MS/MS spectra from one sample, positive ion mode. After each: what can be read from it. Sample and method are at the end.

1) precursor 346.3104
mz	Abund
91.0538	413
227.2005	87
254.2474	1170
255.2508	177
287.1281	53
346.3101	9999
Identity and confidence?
[M]+ of C23H40NO; a weak lead is CC(=O)CCCCCCCCCCCC[N+](C)(C)Cc1ccccc1 or something close to it. Likely class: Benzene and substituted derivatives. Confidence 0.51. Elutes at 8.1 min.
Ranked candidates for C23H40NO [M]+: CC(=O)CCCCCCCCCCCC[N+](C)(C)Cc1ccccc1, p=0.51 | other, p=0.49
Annotated peaks: 346.3101: C23H40NO+ (precursor) | 254.2474: C16H32NO+ | 91.0538: C7H7+

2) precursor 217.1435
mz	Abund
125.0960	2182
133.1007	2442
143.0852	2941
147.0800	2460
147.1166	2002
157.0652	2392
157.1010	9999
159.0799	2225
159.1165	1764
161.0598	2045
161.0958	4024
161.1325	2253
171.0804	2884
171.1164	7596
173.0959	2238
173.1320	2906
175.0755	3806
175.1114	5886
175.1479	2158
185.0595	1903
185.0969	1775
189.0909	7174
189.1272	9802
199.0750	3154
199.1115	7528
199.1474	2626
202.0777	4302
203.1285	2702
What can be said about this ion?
Likely formula C11H20O4 ([M+H]+, ion C11H21O4+). Elutes at 8.1 min.

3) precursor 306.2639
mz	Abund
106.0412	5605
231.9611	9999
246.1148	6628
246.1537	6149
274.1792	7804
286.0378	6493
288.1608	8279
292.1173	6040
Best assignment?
Best ion formula, uncertain: C16H36NO4+. This scan alone may not settle the call. Elutes at 8.4 min.

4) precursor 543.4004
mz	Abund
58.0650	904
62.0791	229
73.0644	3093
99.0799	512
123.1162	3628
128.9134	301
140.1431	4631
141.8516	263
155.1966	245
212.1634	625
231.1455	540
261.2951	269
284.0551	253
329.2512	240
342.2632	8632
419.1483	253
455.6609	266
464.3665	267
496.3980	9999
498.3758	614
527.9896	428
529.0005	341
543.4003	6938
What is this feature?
Best ion formula, uncertain: C29H55N2O7+. Another ion of the same compound would help confirm this. Confidence 0.54. Elutes at 8.4 min.
Annotated peaks: 543.4003: C29H55N2O7+ (precursor) | 342.2632: C19H36NO4+ | 212.1634: C12H22NO2+ | 140.1431: C9H18N+ | 123.1162: C9H15+ | 99.0799: C6H11O+ | 73.0644: C4H9O+ | 58.0650: C3H8N+

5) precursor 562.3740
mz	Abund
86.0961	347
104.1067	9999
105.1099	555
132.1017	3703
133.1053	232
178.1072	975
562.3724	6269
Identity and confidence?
[M+H]+ of C32H51NO7; a weak lead is LDGCC 22:6, CCC=CCC=CCC=CCC=CCC=CCC=CCCC(=O)OCC(O)COC(OCC[N+](C)(C)C)C(=O)[O-] or something close to it. Confidence 0.66. Elutes at 8.9 min.
Ranked candidates for C32H51NO7 [M+H]+: LDGCC 22:6, CCC=CCC=CCC=CCC=CCC=CCC=CCCC(=O)OCC(O)COC(OCC[N+](C)(C)C)C(=O)[O-], p=0.66 | CCC=CCC=CCC=CCC=CCC=CCC=CCCC(=O)OC(CO)COC(OCC[N+](C)(C)C)C(=O)[O-] (in silico), p=0.03 | other, p=0.31
Annotated peaks: 562.3724: C32H52NO7+ (precursor) | 178.1072: C7H16NO4+ | 132.1017: C6H14NO2+ | 104.1067: C5H14NO+

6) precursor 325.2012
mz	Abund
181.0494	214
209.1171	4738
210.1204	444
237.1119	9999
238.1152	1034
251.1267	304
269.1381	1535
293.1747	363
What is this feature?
Likely formula C18H28O5 ([M+H]+, ion C18H29O5+). Confidence 0.82. Elutes at 9.1 min.
Annotated peaks: 269.1381: C14H21O5+ | 237.1119: C13H17O4+ | 209.1171: C12H17O3+

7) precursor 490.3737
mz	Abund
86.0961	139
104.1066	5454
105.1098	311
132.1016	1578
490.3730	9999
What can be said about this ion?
[M+H]+ of C26H51NO7; probably LDGCC 16:0, CCCCCCCCCCCCCCCC(=O)OCC(O)COC(OCC[N+](C)(C)C)C(=O)[O-] or a near isomer. Confidence 0.84. Elutes at 9.2 min.
Ranked candidates for C26H51NO7 [M+H]+: LDGCC 16:0, CCCCCCCCCCCCCCCC(=O)OCC(O)COC(OCC[N+](C)(C)C)C(=O)[O-], p=0.84 | other, p=0.16
Annotated peaks: 490.3730: C26H52NO7+ (precursor) | 132.1016: C6H14NO2+ | 104.1066: C5H14NO+

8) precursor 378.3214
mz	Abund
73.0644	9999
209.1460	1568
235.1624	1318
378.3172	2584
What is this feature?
Best ion formula, uncertain: C20H44NO5+. Confidence 0.52. Elutes at 9.4 min.
Annotated peaks: 378.3172: C20H44NO5+ (precursor) | 73.0644: C4H9O+

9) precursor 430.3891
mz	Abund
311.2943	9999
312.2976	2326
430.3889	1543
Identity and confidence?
[M]+ of C25H52NO4; a weak lead is bis(2-hydroxyethyl)-methyl-(2-octadecanoyloxyethyl)azanium, CCCCCCCCCCCCCCCCCC(=O)OCC[N+](C)(CCO)CCO or something close to it. Confidence 0.62. Elutes at 9.6 min.
Ranked candidates: bis(2-hydroxyethyl)-methyl-(2-octadecanoyloxyethyl)azanium, CCCCCCCCCCCCCCCCCC(=O)OCC[N+](C)(CCO)CCO as [M]+, p=0.62 | 2-(2-prop-2-enoxyethoxy)ethyl octadecanoate, C=CCOCCOCCOC(=O)CCCCCCCCCCCCCCCCC as [M+NH4]+, p=0.04 | 2-[2-[2-(methylamino)ethoxy]ethoxy]ethyl octadecanoate, CCCCCCCCCCCCCCCCCC(=O)OCCOCCOCCNC as [M+H]+, p=0.03 | other, p=0.31
Annotated peaks: 430.3889: C25H52NO4+ (precursor) | 311.2943: C20H39O2+

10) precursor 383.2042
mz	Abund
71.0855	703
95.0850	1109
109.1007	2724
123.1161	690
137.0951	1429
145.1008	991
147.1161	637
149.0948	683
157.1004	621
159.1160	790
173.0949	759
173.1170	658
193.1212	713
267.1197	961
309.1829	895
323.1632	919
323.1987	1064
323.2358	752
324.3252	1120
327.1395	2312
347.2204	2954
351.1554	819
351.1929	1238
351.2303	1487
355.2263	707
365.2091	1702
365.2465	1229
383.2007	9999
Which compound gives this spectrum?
Best ion formula, uncertain: C18H32NaO7+. This scan alone may not settle the call. Confidence 0.87. Elutes at 9.7 min.
Annotated peaks: 383.2007: C18H32NaO7+ (precursor) | 327.1395: C14H24NaO7+ | 267.1197: C12H20NaO5+ | 193.1212: C12H17O2+ | 173.1170: C9H17O3+ | 173.0949: C12H13O+ | 159.1160: C12H15+ | 157.1004: C12H13+ | 149.0948: C10H13O+ | 147.1161: C11H15+ | 145.1008: C11H13+ | 137.0951: C9H13O+ | 123.1161: C9H15+ | 109.1007: C8H13+ | 95.0850: C7H11+ | 71.0855: C5H11+

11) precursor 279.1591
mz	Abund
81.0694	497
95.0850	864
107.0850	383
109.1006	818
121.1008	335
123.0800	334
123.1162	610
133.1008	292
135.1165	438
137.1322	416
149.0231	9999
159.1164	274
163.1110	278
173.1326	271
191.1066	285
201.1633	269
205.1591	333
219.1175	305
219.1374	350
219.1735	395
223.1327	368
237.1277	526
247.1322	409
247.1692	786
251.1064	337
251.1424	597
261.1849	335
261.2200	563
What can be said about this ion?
Likely formula C16H22O4 ([M+H]+, ion C16H23O4+). Likely class: Benzene and substituted derivatives. Confidence 0.85. Elutes at 9.8 min.
Ranked candidates for C16H22O4 [M+H]+: Dibutyl phthalate, CCCCOC(=O)c1ccccc1C(=O)OCCCC, p=0.17 | Diisobutyl phthalate, CC(C)COC(=O)c1ccccc1C(=O)OCC(C)C, p=0.07 | Octyl hydrogen phthalate, CCCCCCCCOC(=O)c1ccccc1C(=O)O, p=0.04 | MEHP, CCCCC(CC)COC(=O)c1ccccc1C(=O)O, p=0.03 | other, p=0.69
Annotated peaks: 247.1322: C15H19O3+ | 149.0231: C8H5O3+ | 137.1322: C10H17+ | 135.1165: C10H15+ | 123.1162: C9H15+ | 109.1006: C8H13+ | 95.0850: C7H11+ | 81.0694: C6H9+

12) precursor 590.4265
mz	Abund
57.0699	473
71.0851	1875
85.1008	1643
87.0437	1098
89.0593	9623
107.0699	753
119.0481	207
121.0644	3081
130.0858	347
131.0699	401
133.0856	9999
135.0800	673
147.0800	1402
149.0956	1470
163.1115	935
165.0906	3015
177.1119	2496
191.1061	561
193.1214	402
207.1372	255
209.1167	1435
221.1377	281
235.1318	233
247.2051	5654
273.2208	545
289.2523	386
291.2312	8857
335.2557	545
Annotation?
[M+NH4]+ of C31H56O9; a weak lead is CCCCCCCCCc1ccc(OCCOCCOCCOCCOCCOCCOCCOCCO)cc1 or something close to it. Likely class: Phenol ethers. Confidence 0.52. Elutes at 9.9 min.
Ranked candidates for C31H56O9 [M+NH4]+: CCCCCCCCCc1ccc(OCCOCCOCCOCCOCCOCCOCCOCCO)cc1, p=0.30 | CCCCCCC(C)(C)c1ccc(OCCOCCOCCOCCOCCOCCOCCOCCO)cc1, p=0.20 | other, p=0.50
Annotated peaks: 291.2312: C19H31O2+ | 273.2208: C19H29O+ | 247.2051: C17H27O+ | 209.1167: C12H17O3+ | 193.1214: C12H17O2+ | 191.1061: C12H15O2+ | 165.0906: C10H13O2+ | 163.1115: C11H15O+ | 149.0956: C10H13O+ | 147.0800: C10H11O+ | 135.0800: C9H11O+ | 131.0699: C6H11O3+ | 121.0644: C8H9O+ | 107.0699: C4H11O3+ | 87.0437: C4H7O2+ | 85.1008: C6H13+ | 71.0851: C5H11+ | 57.0699: C4H9+

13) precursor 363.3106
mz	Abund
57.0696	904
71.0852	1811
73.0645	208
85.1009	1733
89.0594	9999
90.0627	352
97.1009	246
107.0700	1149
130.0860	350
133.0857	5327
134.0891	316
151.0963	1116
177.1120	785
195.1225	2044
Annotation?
[M+H]+ of C20H42O5; a weak lead is 3,6,9,12-Tetraoxatetracosan-1-ol, CCCCCCCCCCCCOCCOCCOCCOCCO or something close to it. Likely class: Organooxygen compounds. Confidence 0.66. Elutes at 10.2 min.
Ranked candidates for C20H42O5 [M+H]+: 3,6,9,12-Tetraoxatetracosan-1-ol, CCCCCCCCCCCCOCCOCCOCCOCCO, p=0.66 | other, p=0.34
Annotated peaks: 195.1225: C8H19O5+ | 151.0963: C6H15O4+ | 107.0700: C4H11O3+ | 85.1009: C6H13+ | 71.0852: C5H11+ | 57.0696: C4H9+

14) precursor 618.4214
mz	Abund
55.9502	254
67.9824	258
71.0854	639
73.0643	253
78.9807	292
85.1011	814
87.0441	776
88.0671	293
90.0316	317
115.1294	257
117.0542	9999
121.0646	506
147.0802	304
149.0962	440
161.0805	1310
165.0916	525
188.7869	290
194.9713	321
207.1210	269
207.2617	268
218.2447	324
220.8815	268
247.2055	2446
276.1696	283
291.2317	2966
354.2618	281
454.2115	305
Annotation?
[M+NH4]+ of C32H56O10; a weak lead is CCCCCCCCCc1ccc(OCCOCCOCCOCCOCCOCCOCCOCC(=O)OC)cc1 or something close to it. Confidence 0.52. Elutes at 10.2 min.
Ranked candidates for C32H56O10 [M+NH4]+: CCCCCCCCCc1ccc(OCCOCCOCCOCCOCCOCCOCCOCC(=O)OC)cc1, p=0.35 | CCCCCCCCCc1ccc(OCCOCCOCCOCCOCCOCCOCCOCCC(=O)O)cc1, p=0.07 | other, p=0.58
Annotated peaks: 291.2317: C19H31O2+ | 247.2055: C17H27O+ | 161.0805: C7H13O4+ | 149.0962: C10H13O+ | 121.0646: C8H9O+ | 117.0542: C5H9O3+ | 87.0441: C4H7O2+ | 85.1011: C6H13+ | 71.0854: C5H11+

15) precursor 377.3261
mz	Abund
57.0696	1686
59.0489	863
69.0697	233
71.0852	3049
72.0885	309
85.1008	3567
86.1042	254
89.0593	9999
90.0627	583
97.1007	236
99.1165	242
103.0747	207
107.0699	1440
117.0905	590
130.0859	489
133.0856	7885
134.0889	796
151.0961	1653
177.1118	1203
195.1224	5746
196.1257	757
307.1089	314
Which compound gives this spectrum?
[M+H]+ of C21H44O5; a weak lead is 2-[2-[2-(2-tridecoxyethoxy)ethoxy]ethoxy]ethanol, CCCCCCCCCCCCCOCCOCCOCCOCCO or something close to it. Likely class: Organooxygen compounds. Confidence 0.57. Elutes at 10.4 min.
Ranked candidates for C21H44O5 [M+H]+: 2-[2-[2-(2-tridecoxyethoxy)ethoxy]ethoxy]ethanol, CCCCCCCCCCCCCOCCOCCOCCOCCO, p=0.57 | other, p=0.43
Annotated peaks: 195.1224: C8H19O5+ | 151.0961: C6H15O4+ | 117.0905: C6H13O2+ | 107.0699: C4H11O3+ | 85.1008: C6H13+ | 71.0852: C5H11+ | 59.0489: C3H7O+ | 57.0696: C4H9+

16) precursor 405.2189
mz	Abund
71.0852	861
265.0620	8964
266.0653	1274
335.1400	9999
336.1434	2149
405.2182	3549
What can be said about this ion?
Likely formula C23H33O4P ([M+H]+, ion C23H34O4P+). Likely class: Organic phosphoric acids and derivatives. Confidence 0.87. Elutes at 10.6 min.
Ranked candidates for C23H33O4P [M+H]+: CCC(C)(C)c1ccc(OP(=O)(OC)Oc2ccc(C(C)(C)CC)cc2)cc1 (in silico), p=0.17 | other, p=0.83
Annotated peaks: 405.2182: C23H34O4P+ (precursor) | 335.1400: C18H24O4P+ | 265.0620: C13H14O4P+ | 71.0852: C5H11+

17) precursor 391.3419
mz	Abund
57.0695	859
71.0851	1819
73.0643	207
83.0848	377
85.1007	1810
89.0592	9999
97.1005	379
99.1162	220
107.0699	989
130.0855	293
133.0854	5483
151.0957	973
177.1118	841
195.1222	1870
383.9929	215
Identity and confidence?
[M+H]+ of C22H46O5; a weak lead is 2-[2-[2-(2-tetradecoxyethoxy)ethoxy]ethoxy]ethanol, CCCCCCCCCCCCCCOCCOCCOCCOCCO or something close to it. Likely class: Organooxygen compounds. Confidence 0.65. Elutes at 10.7 min.
Ranked candidates for C22H46O5 [M+H]+: 2-[2-[2-(2-tetradecoxyethoxy)ethoxy]ethoxy]ethanol, CCCCCCCCCCCCCCOCCOCCOCCOCCO, p=0.65 | other, p=0.35
Annotated peaks: 195.1222: C8H19O5+ | 151.0957: C6H15O4+ | 107.0699: C4H11O3+ | 85.1007: C6H13+ | 71.0851: C5H11+ | 57.0695: C4H9+

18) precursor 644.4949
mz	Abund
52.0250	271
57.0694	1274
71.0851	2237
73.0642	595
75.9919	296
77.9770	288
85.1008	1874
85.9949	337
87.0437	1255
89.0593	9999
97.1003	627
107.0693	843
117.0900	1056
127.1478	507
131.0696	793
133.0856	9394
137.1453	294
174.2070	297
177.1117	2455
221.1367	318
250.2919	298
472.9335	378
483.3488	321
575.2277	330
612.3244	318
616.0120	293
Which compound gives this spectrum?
[M+NH4]+ of C32H66O11; a weak lead is CCCCCCCCCCCCOCCOCCOCCOCCOCCOCCOCCOCCOCCOCCO or something close to it. Likely class: Organooxygen compounds. Confidence 0.52. Elutes at 11.0 min.
Ranked candidates for C32H66O11 [M+NH4]+: CCCCCCCCCCCCOCCOCCOCCOCCOCCOCCOCCOCCOCCOCCO, p=0.52 | other, p=0.48
Annotated peaks: 177.1117: C8H17O4+ | 133.0856: C6H13O3+ | 131.0696: C6H11O3+ | 127.1478: C9H19+ | 117.0900: C6H13O2+ | 107.0693: C4H11O3+ | 97.1003: C7H13+ | 89.0593: C4H9O2+ | 87.0437: C4H7O2+ | 85.1008: C6H13+ | 73.0642: C4H9O+ | 71.0851: C5H11+ | 57.0694: C4H9+

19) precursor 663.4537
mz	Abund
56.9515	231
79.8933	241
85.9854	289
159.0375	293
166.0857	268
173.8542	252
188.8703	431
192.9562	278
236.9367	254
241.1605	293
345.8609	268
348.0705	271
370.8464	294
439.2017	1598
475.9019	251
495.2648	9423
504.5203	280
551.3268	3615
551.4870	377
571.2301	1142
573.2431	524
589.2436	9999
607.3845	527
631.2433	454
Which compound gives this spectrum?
Ion formula C42H64O4P+; adduct and structure open. Confidence 0.97. Elutes at 11.1 min.
Annotated peaks: 551.3268: C34H48O4P+ | 495.2648: C30H40O4P+ | 439.2017: C26H32O4P+

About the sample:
Source given for the study: environmental samples
MS platform: LTQ Orbitrap Elite
Material: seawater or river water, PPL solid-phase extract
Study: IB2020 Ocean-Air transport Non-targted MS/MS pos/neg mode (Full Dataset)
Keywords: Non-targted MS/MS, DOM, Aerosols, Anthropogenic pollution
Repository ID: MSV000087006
